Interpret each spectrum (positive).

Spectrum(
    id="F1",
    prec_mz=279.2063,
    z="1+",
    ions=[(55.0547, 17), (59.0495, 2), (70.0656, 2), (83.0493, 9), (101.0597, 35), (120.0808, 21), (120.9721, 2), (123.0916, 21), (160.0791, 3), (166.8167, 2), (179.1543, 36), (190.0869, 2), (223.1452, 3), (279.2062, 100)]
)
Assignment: Best ion formula, uncertain: C16H27N2O2+. Elutes at 197 s.
Peak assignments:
  55.0547 = C4H7+
  59.0495 = C3H7O+
  70.0656 = C4H8N+
  83.0493 = C5H7O+ (loss of C11H20N2O)
  101.0597 = C5H9O2+ (loss of C11H18N2)
  120.0808 = C8H10N+ (loss of C8H17NO2)
  123.0916 = C7H11N2+ (loss of C9H16O2)
  179.1543 = C11H19N2+ (loss of C5H8O2)
  279.2062 = C16H27N2O2+ (precursor)

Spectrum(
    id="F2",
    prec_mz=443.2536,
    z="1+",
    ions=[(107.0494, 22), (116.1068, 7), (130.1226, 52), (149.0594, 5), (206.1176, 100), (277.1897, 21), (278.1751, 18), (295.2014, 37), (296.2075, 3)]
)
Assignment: Likely formula C25H34N2O5 ([M+H]+, ion C25H35N2O5+). Elutes at 199 s.
Ranked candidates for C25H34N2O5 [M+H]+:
  O=C(CCc1ccc(O)cc1)NCCCN(CCCCO)C(=O)CCc1ccc(O)cc1 (in silico) 0.18
  something else 0.82
Peak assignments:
  107.0494 = C7H7O+
  116.1068 = C6H14NO+
  130.1226 = C7H16NO+
  149.0594 = C9H9O2+
  206.1176 = C12H16NO2+
  278.1751 = C16H24NO3+ (loss of C9H11NO2)
  295.2014 = C16H27N2O3+ (loss of C9H8O2)

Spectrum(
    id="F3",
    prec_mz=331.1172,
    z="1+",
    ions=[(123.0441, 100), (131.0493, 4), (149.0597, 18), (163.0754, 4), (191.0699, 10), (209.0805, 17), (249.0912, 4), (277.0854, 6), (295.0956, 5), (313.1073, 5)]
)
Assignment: [M+H]+ of C18H18O6; a weak lead is 3,4-bis[(3,4-dihydroxyphenyl)methyl]oxolan-2-one, O=C1OCC(Cc2ccc(O)c(O)c2)C1Cc1ccc(O)c(O)c1 or something close to it. Elutes at 200 s.
Ranked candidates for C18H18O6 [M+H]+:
  3,4-bis[(3,4-dihydroxyphenyl)methyl]oxolan-2-one, O=C1OCC(Cc2ccc(O)c(O)c2)C1Cc1ccc(O)c(O)c1 0.44
  4,4-bis[(3,4-dihydroxyphenyl)methyl]oxolan-2-one, O=C1CC(Cc2ccc(O)c(O)c2)(Cc2ccc(O)c(O)c2)CO1 0.06
  something else 0.50
Peak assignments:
  123.0441 = C7H7O2+
  131.0493 = C9H7O+
  149.0597 = C9H9O2+ (loss of C9H10O4)
  163.0754 = C10H11O2+ (loss of C8H8O4)
  191.0699 = C11H11O3+ (loss of C7H8O3)
  209.0805 = C11H13O4+ (loss of C7H6O2)
  249.0912 = C17H13O2+ (loss of CH6O4)
  277.0854 = C18H13O3+ (loss of 3 H2O)
  295.0956 = C18H15O4+ (loss of 2 H2O)
  313.1073 = C18H17O5+ (loss of H2O)

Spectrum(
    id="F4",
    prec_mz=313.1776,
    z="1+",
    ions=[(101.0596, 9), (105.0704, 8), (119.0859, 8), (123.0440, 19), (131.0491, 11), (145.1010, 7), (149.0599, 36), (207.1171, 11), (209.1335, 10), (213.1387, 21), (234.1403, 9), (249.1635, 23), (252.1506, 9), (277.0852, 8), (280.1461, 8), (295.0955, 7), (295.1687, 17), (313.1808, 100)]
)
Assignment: By mass alone: 145.1010 C11H13+, 123.0440 C7H7O2+, 119.0859 C9H11+, 105.0704 C8H9+, 101.0596 C5H9O2+. Elutes at 202 s.

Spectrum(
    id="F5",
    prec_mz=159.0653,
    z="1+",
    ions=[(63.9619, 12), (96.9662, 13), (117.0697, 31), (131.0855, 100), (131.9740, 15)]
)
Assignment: Best ion formula, uncertain: C7H11O4+. This scan alone may not settle the call. Elutes at 204 s.

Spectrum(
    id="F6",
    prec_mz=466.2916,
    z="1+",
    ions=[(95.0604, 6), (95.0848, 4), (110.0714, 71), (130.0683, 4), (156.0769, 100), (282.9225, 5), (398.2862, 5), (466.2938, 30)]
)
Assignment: Best ion formula, uncertain: C24H40N3O6+. Likely class: Carboxylic acids and derivatives. Elutes at 205 s.
Peak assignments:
  95.0604 = C5H7N2+
  95.0848 = C7H11+
  110.0714 = C5H8N3+
  156.0769 = C6H10N3O2+
  466.2938 = C24H40N3O6+ (precursor)

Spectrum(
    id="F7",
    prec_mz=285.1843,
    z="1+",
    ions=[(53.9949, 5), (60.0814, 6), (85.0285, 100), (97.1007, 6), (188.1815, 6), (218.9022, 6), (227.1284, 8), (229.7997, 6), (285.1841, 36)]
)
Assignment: Likely formula C19H24O2 ([M+H]+, ion C19H25O2+). Elutes at 208 s.
Peak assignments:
  85.0285 = C4H5O2+
  97.1007 = C7H13+ (loss of C12H12O2)
  285.1841 = C19H25O2+ (precursor)

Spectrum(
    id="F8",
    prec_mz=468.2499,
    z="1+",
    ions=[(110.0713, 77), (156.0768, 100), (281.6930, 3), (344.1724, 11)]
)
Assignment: By mass alone: 156.0768 C6H10N3O2+, 110.0713 C5H8N3+. Often a marker: 110.0713 (histidine immonium); isomers are possible. Formula candidates: C26H34N3O5+ (75% of fragment height). Elutes at 213 s.

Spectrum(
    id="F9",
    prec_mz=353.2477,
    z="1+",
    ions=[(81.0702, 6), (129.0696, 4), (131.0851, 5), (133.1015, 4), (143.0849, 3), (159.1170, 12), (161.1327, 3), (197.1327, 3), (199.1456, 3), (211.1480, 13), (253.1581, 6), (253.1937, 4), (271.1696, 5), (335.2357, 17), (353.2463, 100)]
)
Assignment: Best ion formula, uncertain: C24H33O2+. Elutes at 214 s.
Peak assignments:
  81.0702 = C6H9+
  129.0696 = C10H9+
  131.0851 = C10H11+
  133.1015 = C10H13+
  143.0849 = C11H11+
  159.1170 = C12H15+ (loss of C12H18O2)
  161.1327 = C12H17+ (loss of C12H16O2)
  197.1327 = C15H17+ (loss of C9H16O2)
  211.1480 = C16H19+ (loss of C8H14O2)
  253.1581 = C18H21O+ (loss of C6H12O)
  271.1696 = C18H23O2+ (loss of C6H10)
  353.2463 = C24H33O2+ (precursor)

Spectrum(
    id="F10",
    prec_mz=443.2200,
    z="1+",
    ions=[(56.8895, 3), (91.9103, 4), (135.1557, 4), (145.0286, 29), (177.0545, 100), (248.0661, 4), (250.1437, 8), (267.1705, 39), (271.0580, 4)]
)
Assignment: Formula candidates: C21H35N2O6S+ (66% of fragment height). Elutes at 215 s.

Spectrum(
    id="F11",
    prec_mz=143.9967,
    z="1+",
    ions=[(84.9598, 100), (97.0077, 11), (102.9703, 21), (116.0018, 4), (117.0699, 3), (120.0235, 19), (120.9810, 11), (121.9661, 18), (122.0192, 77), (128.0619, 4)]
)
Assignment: Reads as inorganic or metal-containing ion. This scan alone may not settle the call. Elutes at 216 s.

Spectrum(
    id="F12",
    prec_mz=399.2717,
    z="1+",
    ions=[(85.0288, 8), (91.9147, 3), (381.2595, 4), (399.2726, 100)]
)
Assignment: Best ion formula, uncertain: C20H40NaO6+. Elutes at 217 s.
Ranked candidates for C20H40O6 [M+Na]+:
  2-(hydroxymethyl)-6-tetradecoxyoxane-3,4,5-triol, CCCCCCCCCCCCCCOC1OC(CO)C(O)C(O)C1O 0.35
  something else 0.65
Peak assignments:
  85.0288 = C4H5O2+
  399.2726 = C20H40NaO6+ (precursor)

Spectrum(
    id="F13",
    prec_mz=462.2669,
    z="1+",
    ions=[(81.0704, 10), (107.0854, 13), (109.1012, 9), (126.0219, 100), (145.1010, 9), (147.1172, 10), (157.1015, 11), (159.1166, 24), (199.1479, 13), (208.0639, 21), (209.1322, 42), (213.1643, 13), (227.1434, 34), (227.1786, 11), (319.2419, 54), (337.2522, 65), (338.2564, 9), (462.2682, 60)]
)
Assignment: Best ion formula, uncertain: C26H40NO4S+. Elutes at 218 s.
Peak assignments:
  81.0704 = C6H9+
  107.0854 = C8H11+
  109.1012 = C8H13+
  126.0219 = C2H8NO3S+
  145.1010 = C11H13+
  147.1172 = C11H15+
  157.1015 = C12H13+
  159.1166 = C12H15+
  199.1479 = C15H19+
  208.0639 = C7H14NO4S+
  209.1322 = C16H17+
  213.1643 = C16H21+
  227.1434 = C16H19O+
  227.1786 = C17H23+
  319.2419 = C24H31+ (loss of C2H9NO4S)
  337.2522 = C24H33O+ (loss of C2H7NO3S)
  462.2682 = C26H40NO4S+ (precursor)

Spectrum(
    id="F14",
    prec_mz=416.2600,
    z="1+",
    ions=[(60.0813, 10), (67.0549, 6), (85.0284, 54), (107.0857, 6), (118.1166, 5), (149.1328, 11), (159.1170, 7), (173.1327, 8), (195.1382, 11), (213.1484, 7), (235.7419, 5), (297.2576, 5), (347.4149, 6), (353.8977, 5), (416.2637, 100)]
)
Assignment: By mass alone: 173.1327 C13H17+, 159.1170 C12H15+, 149.1328 C11H17+, 107.0857 C8H11+, 85.0284 C4H5O2+, 60.0813 C3H10N+. Often a marker: 85.0284 (the acylcarnitine marker); isomers are possible. Elutes at 219 s.

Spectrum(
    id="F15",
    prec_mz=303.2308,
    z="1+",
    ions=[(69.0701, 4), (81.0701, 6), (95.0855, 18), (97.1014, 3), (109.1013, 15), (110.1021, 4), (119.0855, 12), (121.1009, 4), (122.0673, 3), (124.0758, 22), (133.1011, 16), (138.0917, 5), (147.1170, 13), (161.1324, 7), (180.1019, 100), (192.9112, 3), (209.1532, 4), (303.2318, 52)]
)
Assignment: Ion formula C20H31O2+; adduct and structure open. This scan alone may not settle the call. Elutes at 222 s.

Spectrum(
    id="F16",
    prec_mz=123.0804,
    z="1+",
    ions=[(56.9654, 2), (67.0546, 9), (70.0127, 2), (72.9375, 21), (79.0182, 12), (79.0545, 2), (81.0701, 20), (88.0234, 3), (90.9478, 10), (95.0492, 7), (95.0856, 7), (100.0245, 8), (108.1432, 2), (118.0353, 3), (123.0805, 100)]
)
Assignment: Likely formula C8H10O ([M+H]+, ion C8H11O+). Elutes at 222 s.
Peak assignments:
  67.0546 = C5H7+ (loss of C3H4O)
  79.0182 = C5H3O+ (loss of C3H8)
  79.0545 = C6H7+ (loss of C2H4O)
  81.0701 = C6H9+ (loss of C2H2O)
  95.0492 = C6H7O+ (loss of C2H4)
  95.0856 = C7H11+ (loss of CO)
  123.0805 = C8H11O+ (precursor)

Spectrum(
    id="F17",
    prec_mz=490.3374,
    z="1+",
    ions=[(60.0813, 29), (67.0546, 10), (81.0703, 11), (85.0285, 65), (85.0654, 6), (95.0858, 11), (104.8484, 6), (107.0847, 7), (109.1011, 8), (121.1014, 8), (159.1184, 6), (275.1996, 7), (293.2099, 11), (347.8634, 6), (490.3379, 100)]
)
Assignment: Tentatively the lipid CAR 18:1;O4 (C25H47NO8, [M+H]+). Elutes at 227 s.
Peak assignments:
  60.0813 = C3H10N+
  67.0546 = C5H7+
  81.0703 = C6H9+
  85.0285 = C4H5O2+
  85.0654 = C5H9O+
  95.0858 = C7H11+
  107.0847 = C8H11+
  109.1011 = C8H13+
  121.1014 = C9H13+
  490.3379 = C25H48NO8+ (precursor)

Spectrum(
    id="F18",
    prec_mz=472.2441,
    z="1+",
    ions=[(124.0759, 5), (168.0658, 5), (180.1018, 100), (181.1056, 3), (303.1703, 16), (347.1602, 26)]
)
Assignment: Formula candidates: C25H34N3O6+ (97% of fragment height). Top candidate: [M+H]+ of C25H33N3O6. Under C25H34N3O6+: main product ions: 347.1602 C18H23N2O5+, 303.1703 C17H23N2O3+, 180.1018 C10H14NO2+, 168.0658 C8H10NO3+, 124.0759 C7H10NO+. Elutes at 228 s.

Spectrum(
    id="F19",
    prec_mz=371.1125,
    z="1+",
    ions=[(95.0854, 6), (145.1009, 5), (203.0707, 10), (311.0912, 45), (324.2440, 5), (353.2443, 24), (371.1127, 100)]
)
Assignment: Best ion formula, uncertain: C20H19O7+. Elutes at 228 s.
Peak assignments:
  95.0854 = C7H11+
  145.1009 = C11H13+
  203.0707 = C12H11O3+ (loss of C8H8O4)
  311.0912 = C18H15O5+ (loss of C2H4O2)
  371.1127 = C20H19O7+ (precursor)

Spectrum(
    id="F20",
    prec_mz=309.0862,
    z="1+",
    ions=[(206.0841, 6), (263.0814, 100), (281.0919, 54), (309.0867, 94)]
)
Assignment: Likely Flazin, O=C(O)c1cc2c([nH]c3ccccc32)c(-c2ccc(CO)o2)n1 (C17H12N2O4, [M+H]+). Elutes at 229 s.
Ranked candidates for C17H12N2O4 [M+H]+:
  Flazin, O=C(O)c1cc2c([nH]c3ccccc32)c(-c2ccc(CO)o2)n1 0.76
  something else 0.24
Peak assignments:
  263.0814 = C16H11N2O2+ (loss of CH2O2)
  281.0919 = C16H13N2O3+ (loss of CO)
  309.0867 = C17H13N2O4+ (precursor)

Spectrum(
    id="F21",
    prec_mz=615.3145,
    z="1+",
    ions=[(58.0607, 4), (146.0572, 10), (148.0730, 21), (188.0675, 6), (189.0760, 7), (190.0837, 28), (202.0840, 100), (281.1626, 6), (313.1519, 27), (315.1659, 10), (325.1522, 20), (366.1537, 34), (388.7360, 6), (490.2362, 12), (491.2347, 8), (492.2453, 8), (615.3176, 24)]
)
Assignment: Tentatively Urobilinogen, CCC1=C(C)C(Cc2[nH]c(Cc3[nH]c(CC4NC(=O)C(C)=C4CC)c(C)c3CCC(=O)O)c(CCC(=O)O)c2C)NC1=O (C33H44N4O6, [M+Na]+). Elutes at 231 s.
Ranked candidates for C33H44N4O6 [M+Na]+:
  Urobilinogen, CCC1=C(C)C(Cc2[nH]c(Cc3[nH]c(CC4NC(=O)C(C)=C4CC)c(C)c3CCC(=O)O)c(CCC(=O)O)c2C)NC1=O 0.69
  CCC1=C(C)C(Cc2[nH]c(Cc3[nH]c(CC4NC(=O)C(CC)=C4C)c(C)c3CCC(=O)O)c(CCC(=O)O)c2C)NC1=O 0.08
  something else 0.23
Peak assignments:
  146.0572 = C7H9NNaO+
  148.0730 = C7H11NNaO+
  189.0760 = C8H13O5+
  190.0837 = C9H13NNaO2+
  202.0840 = C10H13NNaO2+
  281.1626 = C16H22N2NaO+
  315.1659 = C13H23N4O5+
  325.1522 = C17H22N2NaO3+
  366.1537 = C16H22N4O6+•
  491.2347 = C32H31N2O3+ (loss of CH13N2NaO3)
  492.2453 = C26H35N3NaO5+ (loss of C7H9NO)
  615.3176 = C33H44N4NaO6+ (precursor)

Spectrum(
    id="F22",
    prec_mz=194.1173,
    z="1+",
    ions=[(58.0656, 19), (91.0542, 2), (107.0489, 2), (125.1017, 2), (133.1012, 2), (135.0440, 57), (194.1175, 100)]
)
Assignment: Tentatively (4-carboxyphenyl)methyl-trimethylazanium, C[N+](C)(C)Cc1ccc(C(=O)O)cc1 (C11H16NO2, [M]+). Elutes at 234 s.
Ranked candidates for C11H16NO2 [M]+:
  (4-carboxyphenyl)methyl-trimethylazanium, C[N+](C)(C)Cc1ccc(C(=O)O)cc1 0.57
  (3-carboxyphenyl)methyl-trimethylazanium, C[N+](C)(C)Cc1cccc(C(=O)O)c1 0.06
  something else 0.37
Peak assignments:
  58.0656 = C3H8N+ (loss of C8H8O2)
  135.0440 = C8H7O2+ (loss of C3H9N)
  194.1175 = C11H16NO2+ (precursor)

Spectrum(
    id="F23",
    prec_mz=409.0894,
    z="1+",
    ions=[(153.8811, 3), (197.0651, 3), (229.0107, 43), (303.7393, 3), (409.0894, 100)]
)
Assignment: Likely formula C20H18O8 ([M+Na]+, ion C20H18NaO8+). Likely class: Coumarinolignans. Elutes at 234 s.
Ranked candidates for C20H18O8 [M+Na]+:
  Cleomiscosin A, COc1cc(C2Oc3c(OC)cc4ccc(=O)oc4c3OC2CO)ccc1O 0.30
  Cleomiscosin B, COc1cc(C2Oc3c(c(OC)cc4ccc(=O)oc34)OC2CO)ccc1O 0.12
  COc1cc(O)cc(C2Oc3c(c(OC)cc4ccc(=O)oc34)OC2CO)c1 0.05
  COc1cc(C2Oc3c(c(CO)cc4ccc(=O)oc34)OC2CO)ccc1O 0.04
  COc1cc(C2Oc3c(CO)cc4ccc(=O)oc4c3OC2CO)ccc1O 0.03
  something else 0.46
Peak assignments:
  229.0107 = C10H6NaO5+ (loss of C10H12O3)
  409.0894 = C20H18NaO8+ (precursor)

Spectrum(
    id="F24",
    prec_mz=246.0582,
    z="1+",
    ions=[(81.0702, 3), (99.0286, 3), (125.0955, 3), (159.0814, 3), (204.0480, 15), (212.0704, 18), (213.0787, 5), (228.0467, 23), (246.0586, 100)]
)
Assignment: Likely formula C13H11NO2S ([M+H]+, ion C13H12NO2S+). Elutes at 235 s.
Peak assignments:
  159.0814 = C11H11O+ (loss of C2HNOS)
  204.0480 = C11H10NOS+ (loss of C2H2O)
  212.0704 = C13H10NO2+ (loss of H2S)
  213.0787 = C13H11NO2+•
  246.0586 = C13H12NO2S+ (precursor)

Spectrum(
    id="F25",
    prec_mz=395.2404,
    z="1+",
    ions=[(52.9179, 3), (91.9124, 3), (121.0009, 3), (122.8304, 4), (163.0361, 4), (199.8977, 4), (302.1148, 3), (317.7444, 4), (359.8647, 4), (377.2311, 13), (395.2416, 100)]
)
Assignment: Best ion formula, uncertain: C20H36NaO6+. Elutes at 235 s.

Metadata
Source: Mus musculus
MS platform: Q Exactive
Study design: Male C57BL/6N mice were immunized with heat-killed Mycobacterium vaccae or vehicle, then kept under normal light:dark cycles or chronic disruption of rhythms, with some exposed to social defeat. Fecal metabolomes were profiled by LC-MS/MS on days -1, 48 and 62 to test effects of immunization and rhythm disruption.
This injection: latitude and longitude as deposited: 40.10 N, 107.25 W; strain: C57BL/6N; time: day 62; treatment: heat-killed Mycobacterium vaccae immunization (vs vehicle); setting: normal light:dark cycle; material: feces; social defeat: SHC; method: C18 reverse phase, positive mode, Q Exactive
Dataset: ONR Primary - Stool
MassIVE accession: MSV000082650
